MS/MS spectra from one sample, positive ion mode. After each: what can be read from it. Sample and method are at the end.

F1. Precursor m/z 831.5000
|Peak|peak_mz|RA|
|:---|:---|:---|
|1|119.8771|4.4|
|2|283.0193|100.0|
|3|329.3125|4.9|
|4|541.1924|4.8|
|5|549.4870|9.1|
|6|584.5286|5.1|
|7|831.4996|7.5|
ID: Likely formula C41H77O13P ([M+Na]+, ion C41H77NaO13P+). Class: Glycerophospholipids.
Peak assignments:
- 283.0193 C6H13NaO9P+
- 831.4996 C41H77NaO13P+ (precursor)

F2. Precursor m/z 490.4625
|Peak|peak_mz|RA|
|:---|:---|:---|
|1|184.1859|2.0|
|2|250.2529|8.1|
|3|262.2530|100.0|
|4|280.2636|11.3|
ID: Likely formula C32H61NO3 ([M+H-H2O]+, ion C32H60NO2+).
Peak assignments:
- 250.2529 C17H32N+
- 262.2530 C18H32N+
- 280.2636 C18H34NO+

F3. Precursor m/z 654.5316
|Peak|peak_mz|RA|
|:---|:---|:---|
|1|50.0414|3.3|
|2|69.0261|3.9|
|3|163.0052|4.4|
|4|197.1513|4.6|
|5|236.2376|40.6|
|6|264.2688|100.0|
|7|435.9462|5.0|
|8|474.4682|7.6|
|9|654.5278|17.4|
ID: A weak lead: HexCer 32:1;O2, C38H73NO8, [M+H-H2O]+.
Peak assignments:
- 236.2376 C16H30N+
- 264.2688 C18H34N+
- 474.4682 C32H60NO+ loss of C6H12O6
- 654.5278 C38H72NO7+ (precursor)

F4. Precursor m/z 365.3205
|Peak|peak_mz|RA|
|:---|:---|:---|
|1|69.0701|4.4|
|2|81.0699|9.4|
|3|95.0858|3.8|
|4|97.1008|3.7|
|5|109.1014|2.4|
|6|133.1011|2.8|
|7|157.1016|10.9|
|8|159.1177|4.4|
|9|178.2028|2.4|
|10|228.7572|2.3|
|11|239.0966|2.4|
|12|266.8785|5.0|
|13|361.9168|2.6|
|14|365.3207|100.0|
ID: Best ion formula, uncertain: C27H41+. This spectrum alone may not be enough to confirm it.
Peak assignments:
- 69.0701 C5H9+
- 81.0699 C6H9+
- 95.0858 C7H11+
- 97.1008 C7H13+
- 109.1014 C8H13+
- 133.1011 C10H13+
- 157.1016 C12H13+
- 159.1177 C12H15+
- 365.3207 C27H41+ (precursor)

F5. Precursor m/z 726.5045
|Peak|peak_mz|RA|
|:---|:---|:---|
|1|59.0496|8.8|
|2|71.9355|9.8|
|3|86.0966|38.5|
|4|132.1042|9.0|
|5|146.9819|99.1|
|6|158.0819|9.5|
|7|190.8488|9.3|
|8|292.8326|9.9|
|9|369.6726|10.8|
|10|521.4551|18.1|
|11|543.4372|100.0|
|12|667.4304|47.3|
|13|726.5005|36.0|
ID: Likely formula C38H74NO8P ([M+Na]+, ion C38H74NNaO8P+). Class: Glycerophospholipids.
Peak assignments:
- 59.0496 C3H7O+
- 86.0966 C5H12N+
- 146.9819 C2H5NaO4P+
- 158.0819 C7H12NO3+
- 543.4372 C33H60NaO4+ loss of C5H14NO4P
- 667.4304 C35H65NaO8P+ loss of C3H9N
- 726.5005 C38H74NNaO8P+ (precursor)

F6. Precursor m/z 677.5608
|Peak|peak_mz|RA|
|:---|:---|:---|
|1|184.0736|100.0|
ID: Probably SM 32:0;O2, C37H77N2O6P, as [M+H]+.
Peak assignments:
- 184.0736 C5H15NO4P+

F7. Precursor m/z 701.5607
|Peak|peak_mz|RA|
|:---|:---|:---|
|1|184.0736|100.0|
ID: [M+H]+ of SM 34:2;O2, C39H77N2O6P.
Peak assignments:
- 184.0736 C5H15NO4P+

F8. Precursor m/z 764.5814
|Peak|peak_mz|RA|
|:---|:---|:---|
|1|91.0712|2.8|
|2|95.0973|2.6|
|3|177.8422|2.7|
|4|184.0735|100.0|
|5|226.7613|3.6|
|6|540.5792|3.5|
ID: Probably PS O-35:0, C41H82NO9P, as [M+H]+.
Peak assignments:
- 184.0735 C5H15NO4P+

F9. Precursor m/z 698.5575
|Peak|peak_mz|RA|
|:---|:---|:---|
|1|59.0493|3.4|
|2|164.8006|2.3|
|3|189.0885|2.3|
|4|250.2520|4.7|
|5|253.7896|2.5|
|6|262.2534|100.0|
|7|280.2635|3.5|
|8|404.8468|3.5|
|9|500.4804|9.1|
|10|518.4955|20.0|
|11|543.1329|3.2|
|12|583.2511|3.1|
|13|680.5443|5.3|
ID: A weak lead: HexCer 34:2;O2, C40H75NO8, [M+H]+.
Peak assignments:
- 262.2534 C18H32N+
- 518.4955 C34H64NO2+ loss of C6H12O6
- 680.5443 C40H74NO7+ loss of H2O

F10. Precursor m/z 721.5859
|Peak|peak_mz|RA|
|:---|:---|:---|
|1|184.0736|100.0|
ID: Best ion formula, uncertain: C39H82N2O7P+.
Peak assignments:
- 184.0736 C5H15NO4P+

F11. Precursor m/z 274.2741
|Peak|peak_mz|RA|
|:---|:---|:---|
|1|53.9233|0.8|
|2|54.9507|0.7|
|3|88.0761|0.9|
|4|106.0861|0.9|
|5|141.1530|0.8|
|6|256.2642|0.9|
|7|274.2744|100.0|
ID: [M+H]+ of C16H35NO2; a weak lead is Lauryldiethanolamine, CCCCCCCCCCCCN(CCO)CCO or something close to it.
Peak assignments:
- 88.0761 C4H10NO+ loss of C12H26O
- 106.0861 C4H12NO2+ loss of C12H24
- 256.2642 C16H34NO+ loss of H2O
- 274.2744 C16H36NO2+ (precursor)
Possible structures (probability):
- Lauryldiethanolamine, CCCCCCCCCCCCN(CCO)CCO as [M+H]+: 62%
- Palmitic acid, CCCCCCCCCCCCCCCC(=O)O as [M+NH4]+: 11%
- something else: 27%

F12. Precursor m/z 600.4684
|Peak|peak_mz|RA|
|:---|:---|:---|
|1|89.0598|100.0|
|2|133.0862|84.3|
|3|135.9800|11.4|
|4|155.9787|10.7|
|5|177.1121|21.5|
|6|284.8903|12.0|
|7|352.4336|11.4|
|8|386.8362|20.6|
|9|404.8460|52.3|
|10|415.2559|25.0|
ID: [M+NH4]+ of C30H62O10; probably Polidocanol, CCCCCCCCCCCCOCCOCCOCCOCCOCCOCCOCCOCCOCCO or a near isomer. Class: Organooxygen compounds.
Peak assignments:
- 89.0598 C4H9O2+
- 133.0862 C6H13O3+
- 155.9787 CH2NO8+
- 177.1121 C8H17O4+
- 415.2559 C18H39O10+ loss of C12H27N
Possible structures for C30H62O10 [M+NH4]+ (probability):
- Polidocanol, CCCCCCCCCCCCOCCOCCOCCOCCOCCOCCOCCOCCOCCO: 87%
- something else: 13%

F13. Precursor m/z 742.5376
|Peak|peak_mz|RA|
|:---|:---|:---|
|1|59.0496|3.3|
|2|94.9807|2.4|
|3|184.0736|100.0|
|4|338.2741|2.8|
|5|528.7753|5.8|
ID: Best ion formula, uncertain: C41H77NO8P+.
Peak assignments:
- 184.0736 C5H15NO4P+

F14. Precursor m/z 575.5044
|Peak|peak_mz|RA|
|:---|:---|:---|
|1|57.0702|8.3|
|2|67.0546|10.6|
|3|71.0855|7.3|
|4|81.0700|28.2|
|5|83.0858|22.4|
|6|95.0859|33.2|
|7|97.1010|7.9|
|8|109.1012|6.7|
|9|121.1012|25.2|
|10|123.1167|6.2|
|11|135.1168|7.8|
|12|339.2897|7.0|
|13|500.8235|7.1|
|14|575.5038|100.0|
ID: Likely formula C37H68O5 ([M+H-H2O]+, ion C37H67O4+). Class: Glycerolipids.
Peak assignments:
- 57.0702 C4H9+
- 67.0546 C5H7+
- 71.0855 C5H11+
- 81.0700 C6H9+
- 83.0858 C6H11+
- 95.0859 C7H11+
- 97.1010 C7H13+
- 109.1012 C8H13+
- 121.1012 C9H13+
- 123.1167 C9H15+
- 135.1168 C10H15+
- 339.2897 C21H39O3+
- 575.5038 C37H67O4+ (precursor)

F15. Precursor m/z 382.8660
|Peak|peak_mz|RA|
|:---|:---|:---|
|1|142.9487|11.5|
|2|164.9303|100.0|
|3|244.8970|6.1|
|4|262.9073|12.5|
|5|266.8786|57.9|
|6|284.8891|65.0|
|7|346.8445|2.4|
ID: Reads as inorganic or metal-containing ion.

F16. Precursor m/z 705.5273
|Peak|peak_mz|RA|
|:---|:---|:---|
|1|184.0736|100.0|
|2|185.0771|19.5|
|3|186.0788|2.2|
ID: [M+H]+ of PC 30:1, C38H74NO8P. What was isolated is the M+1 isotope of that ion.

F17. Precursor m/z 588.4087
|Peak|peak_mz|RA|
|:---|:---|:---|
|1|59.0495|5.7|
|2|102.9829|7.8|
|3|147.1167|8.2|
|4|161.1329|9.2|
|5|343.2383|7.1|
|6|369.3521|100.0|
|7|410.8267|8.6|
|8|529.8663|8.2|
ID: Low-mass fragments fit 161.1329 C12H17+, 147.1167 C11H15+, 59.0495 C3H7O+.

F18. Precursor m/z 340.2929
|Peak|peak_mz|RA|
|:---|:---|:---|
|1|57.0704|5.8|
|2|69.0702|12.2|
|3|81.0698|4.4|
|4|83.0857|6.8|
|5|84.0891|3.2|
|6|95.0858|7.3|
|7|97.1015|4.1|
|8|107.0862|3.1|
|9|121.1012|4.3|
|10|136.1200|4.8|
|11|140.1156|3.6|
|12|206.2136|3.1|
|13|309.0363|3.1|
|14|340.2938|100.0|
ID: Probably MG 18:1, C21H40O4, as [M+H-H2O]+. What was isolated is the M+1 isotope of that ion.

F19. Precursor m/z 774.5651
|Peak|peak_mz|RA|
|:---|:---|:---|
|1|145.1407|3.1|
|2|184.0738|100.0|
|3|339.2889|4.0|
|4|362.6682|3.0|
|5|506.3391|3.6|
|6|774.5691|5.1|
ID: Probably PC 34:2;O, C42H80NO9P, as [M+H]+.
Peak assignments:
- 184.0738 C5H15NO4P+
- 339.2889 C21H39O3+
- 774.5691 C42H81NO9P+ (precursor)

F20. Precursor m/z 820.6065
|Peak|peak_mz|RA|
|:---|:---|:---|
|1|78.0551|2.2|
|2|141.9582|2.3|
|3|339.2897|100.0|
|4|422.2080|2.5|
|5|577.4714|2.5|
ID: Likely formula C44H83O10P ([M+NH4]+, ion C44H87NO10P+). Class: Glycerophospholipids.
Peak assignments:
- 339.2897 C21H39O3+

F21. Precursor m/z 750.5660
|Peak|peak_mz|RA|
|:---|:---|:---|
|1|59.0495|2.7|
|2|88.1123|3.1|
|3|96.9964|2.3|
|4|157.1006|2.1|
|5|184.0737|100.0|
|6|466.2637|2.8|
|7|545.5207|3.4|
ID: Best ion formula, uncertain: C40H81NO9P+. Class: Glycerophospholipids.
Peak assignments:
- 184.0737 C5H15NO4P+

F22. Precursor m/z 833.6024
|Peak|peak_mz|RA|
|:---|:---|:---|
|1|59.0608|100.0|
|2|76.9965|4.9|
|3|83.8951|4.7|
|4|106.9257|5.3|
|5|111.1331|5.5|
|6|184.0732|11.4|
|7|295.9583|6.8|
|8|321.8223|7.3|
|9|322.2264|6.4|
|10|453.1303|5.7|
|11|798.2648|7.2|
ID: Best ion formula, uncertain: C44H86N2O10P+. Another ion of the same compound would help confirm this.
Peak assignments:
- 59.0608 C2H7N2+
- 184.0732 C5H15NO4P+

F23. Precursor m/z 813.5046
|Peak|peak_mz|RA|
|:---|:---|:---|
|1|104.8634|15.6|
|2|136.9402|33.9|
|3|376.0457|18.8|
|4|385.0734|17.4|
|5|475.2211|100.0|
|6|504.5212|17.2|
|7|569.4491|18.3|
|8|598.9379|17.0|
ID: Best ion formula, uncertain: C42H79KO10P+. Another ion of the same compound would help confirm this.

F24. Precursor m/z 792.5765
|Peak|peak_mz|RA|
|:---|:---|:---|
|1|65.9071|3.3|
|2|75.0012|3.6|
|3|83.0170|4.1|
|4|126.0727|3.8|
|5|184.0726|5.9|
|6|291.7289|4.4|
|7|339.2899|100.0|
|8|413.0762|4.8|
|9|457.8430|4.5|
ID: Likely formula C42H79O10P ([M+NH4]+, ion C42H83NO10P+). Class: Glycerophospholipids.
Peak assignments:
- 184.0726 C5H15NO4P+
- 339.2899 C21H39O3+

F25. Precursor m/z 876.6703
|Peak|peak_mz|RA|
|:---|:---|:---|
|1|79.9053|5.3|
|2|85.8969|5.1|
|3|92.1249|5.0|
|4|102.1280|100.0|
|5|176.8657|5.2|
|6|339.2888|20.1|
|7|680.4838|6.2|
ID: Best ion formula, uncertain: C48H95NO10P+. Class: Glycerophospholipids.
Peak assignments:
- 339.2888 C21H39O3+

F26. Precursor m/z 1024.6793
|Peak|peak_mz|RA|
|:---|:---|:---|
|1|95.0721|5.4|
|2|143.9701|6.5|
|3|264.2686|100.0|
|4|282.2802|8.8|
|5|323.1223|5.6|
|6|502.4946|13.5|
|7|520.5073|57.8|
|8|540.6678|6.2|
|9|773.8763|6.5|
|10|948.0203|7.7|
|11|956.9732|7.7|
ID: Best ion formula, uncertain: C52H98NO18+. This spectrum alone may not be enough to confirm it.
Peak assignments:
- 264.2686 C18H34N+
- 282.2802 C18H36NO+
Possible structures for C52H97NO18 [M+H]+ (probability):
- CCCCCCCCCCCCCC=CC(O)C(COC1OC(CO)C(OC2OC(CO)C(OC3OC(CO)C(O)C(O)C3O)C(O)C2O)C(O)C1O)NC(=O)CCCCCCCCCCCCCCC: 6%
- iGb3Cer d18:1/16:0, CCCCCCCCCCCCCC=CC(O)C(COC1OC(CO)C(OC2OC(CO)C(O)C(OC3OC(CO)C(O)C(O)C3O)C2O)C(O)C1O)NC(=O)CCCCCCCCCCCCCCC: 5%
- something else: 89%

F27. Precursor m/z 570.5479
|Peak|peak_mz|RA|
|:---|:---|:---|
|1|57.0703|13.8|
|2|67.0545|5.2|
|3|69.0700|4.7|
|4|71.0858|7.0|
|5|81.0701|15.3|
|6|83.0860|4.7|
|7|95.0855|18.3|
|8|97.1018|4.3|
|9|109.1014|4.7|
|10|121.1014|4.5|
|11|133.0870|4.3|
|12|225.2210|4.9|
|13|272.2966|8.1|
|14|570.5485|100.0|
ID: Tentative formulas, best first: C35H72NO4+ 0.73. Assuming C35H72NO4+: fragment formulas: 225.2210 C15H29O+, 121.1014 C9H13+, 109.1014 C8H13+, 97.1018 C7H13+, 95.0855 C7H11+, 83.0860 C6H11+, 81.0701 C6H9+, 71.0858 C5H11+, 69.0700 C5H9+, 67.0545 C5H7+, 57.0703 C4H9+.

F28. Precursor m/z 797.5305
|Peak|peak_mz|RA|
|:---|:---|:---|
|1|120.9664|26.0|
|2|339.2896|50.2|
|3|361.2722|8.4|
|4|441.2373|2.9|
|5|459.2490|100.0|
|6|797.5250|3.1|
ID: Best ion formula, uncertain: C42H79NaO10P+.
Peak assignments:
- 339.2896 C21H39O3+
- 361.2722 C21H38NaO3+
- 459.2490 C21H41NaO7P+
- 797.5250 C42H79NaO10P+ (precursor)

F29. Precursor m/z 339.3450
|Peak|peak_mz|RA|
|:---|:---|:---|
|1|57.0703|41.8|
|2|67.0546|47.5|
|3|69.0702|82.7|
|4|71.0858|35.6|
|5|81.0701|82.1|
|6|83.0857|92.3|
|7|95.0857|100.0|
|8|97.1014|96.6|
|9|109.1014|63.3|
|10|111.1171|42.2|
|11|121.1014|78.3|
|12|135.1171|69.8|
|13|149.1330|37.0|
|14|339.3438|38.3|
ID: Best ion formula, uncertain: C22H44NO+. What was isolated is the M+1 isotope of that ion.

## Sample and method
Sample origin: Homo sapiens
Mass spectrometer: Thermo Q Exactive Orbitrap
Preparation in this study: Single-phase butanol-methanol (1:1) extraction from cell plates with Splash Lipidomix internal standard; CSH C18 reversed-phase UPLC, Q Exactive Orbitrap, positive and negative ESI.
Material: LNCaP AI cells
Method: positive polarity, reversed-phase C18
Strain: LNCaP AI
Extract: butanol-methanol (1:1)
Sample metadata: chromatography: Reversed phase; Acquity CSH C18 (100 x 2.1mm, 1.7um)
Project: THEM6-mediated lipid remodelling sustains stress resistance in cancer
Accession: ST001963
